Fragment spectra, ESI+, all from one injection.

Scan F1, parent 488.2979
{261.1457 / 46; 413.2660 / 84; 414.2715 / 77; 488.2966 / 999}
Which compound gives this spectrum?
Likely glycocholic acid, CC(CCC(=O)NCC(=O)O)C1CCC2C3C(O)CC4CC(O)CCC4(C)C3CC(O)C12C or a close isomer (C26H43NO6, [M+Na]+). Likely class: Steroids and steroid derivatives. Confidence 0.76. Observed at 3.0 min.
Fragment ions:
261.1457: C14H22NaO3+
413.2660: C24H38NaO4+
414.2715: C24H39NaO4+•
488.2966: C26H43NNaO6+ (precursor)
Candidates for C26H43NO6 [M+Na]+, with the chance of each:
CC(CCC(=O)NCC(=O)O)C1CCC2C3(O)CCC4CC(O)CCC4(C)C3CC(O)C12C: 0.22
CC(CCC(=O)NCC(=O)O)C1CCC2C3CC(O)C4CC(O)CCC4(C)C3CC(O)C12C: 0.08
glycocholic acid, CC(CCC(=O)NCC(=O)O)C1CCC2C3C(O)CC4CC(O)CCC4(C)C3CC(O)C12C: 0.05
CC(CCC(=O)O)C1CCC2C3C(O)CC4CC(OC(=O)CN)CCC4(C)C3CC(O)C12C: 0.04
none of these: 0.61

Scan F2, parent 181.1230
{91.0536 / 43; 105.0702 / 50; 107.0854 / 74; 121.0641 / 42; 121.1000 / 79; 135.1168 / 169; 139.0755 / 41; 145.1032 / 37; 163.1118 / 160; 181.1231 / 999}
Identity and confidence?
Likely Dihydroactinidiolide, CC1(C)CCCC2(C)OC(=O)C=C12 (C11H16O2, [M+H]+). Likely class: Benzofurans. Confidence 0.80. Observed at 3.2 min.
Fragment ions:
91.0536: C7H7+
105.0702: C8H9+
107.0854: C8H11+
121.0641: C8H9O+
135.1168: C10H15+
139.0755: C8H11O2+
163.1118: C11H15O+
181.1231: C11H17O2+ (precursor)
Candidates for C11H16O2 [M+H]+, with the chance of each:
Dihydroactinidiolide, CC1(C)CCCC2(C)OC(=O)C=C12: 0.80
none of these: 0.20

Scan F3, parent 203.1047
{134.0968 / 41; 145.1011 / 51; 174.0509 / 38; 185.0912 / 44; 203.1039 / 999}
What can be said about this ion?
Composition C11H16NaO2+; not identified further. This scan alone may not settle the call. Observed at 3.2 min.

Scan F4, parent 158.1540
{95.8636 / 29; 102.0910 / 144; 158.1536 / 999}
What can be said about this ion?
C9H20NO+; most likely C9H19NO as [M+H]+. No structure assigned. This scan alone may not settle the call. Confidence 0.91. Observed at 3.3 min.
Fragment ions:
102.0910: C5H12NO+
158.1536: C9H20NO+ (precursor)
Candidates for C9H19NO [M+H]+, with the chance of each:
N-(2-methylpropyl)pentanamide, CCCCC(=O)NCC(C)C: 0.05
N,N-dibutylformamide, CCCCN(C=O)CCCC: 0.03
3-methyl-N-(2-methylpropyl)butanamide, CC(C)CNC(=O)CC(C)C: 0.03
none of these: 0.89

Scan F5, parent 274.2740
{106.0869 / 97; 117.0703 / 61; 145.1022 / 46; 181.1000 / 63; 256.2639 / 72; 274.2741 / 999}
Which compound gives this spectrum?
Composition C16H36NO2+; not identified further. Confidence 1.00. Observed at 3.3 min.
Fragment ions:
106.0869: C4H12NO2+
256.2639: C16H34NO+
274.2741: C16H36NO2+ (precursor)
Candidates, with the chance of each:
Palmitic acid, CCCCCCCCCCCCCCCC(=O)O as [M+NH4]+: 0.30
Lauryldiethanolamine, CCCCCCCCCCCCN(CCO)CCO as [M+H]+: 0.08
none of these: 0.62

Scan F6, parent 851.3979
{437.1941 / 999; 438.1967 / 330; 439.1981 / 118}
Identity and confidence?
Best ion formula, uncertain: C48H60NaO12+. Confidence 0.79. Observed at 3.8 min.

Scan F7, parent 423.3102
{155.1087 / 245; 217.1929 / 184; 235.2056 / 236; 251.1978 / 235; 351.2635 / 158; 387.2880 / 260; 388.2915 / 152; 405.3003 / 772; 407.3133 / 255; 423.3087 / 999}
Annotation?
Composition C25H43O5+; not identified further. Observed at 5.0 min.

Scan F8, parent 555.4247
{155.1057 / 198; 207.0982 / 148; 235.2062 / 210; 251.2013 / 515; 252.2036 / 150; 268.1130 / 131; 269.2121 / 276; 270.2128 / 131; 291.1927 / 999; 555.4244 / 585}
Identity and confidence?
No formula scored well. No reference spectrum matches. Observed at 5.0 min.

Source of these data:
Species: Cyanobacteria
Mass spectrometer: maXis
Study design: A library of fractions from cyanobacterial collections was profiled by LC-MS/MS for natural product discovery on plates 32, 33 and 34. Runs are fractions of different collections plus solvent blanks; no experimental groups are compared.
Project: Cyanobacteria Plate 32 33 34
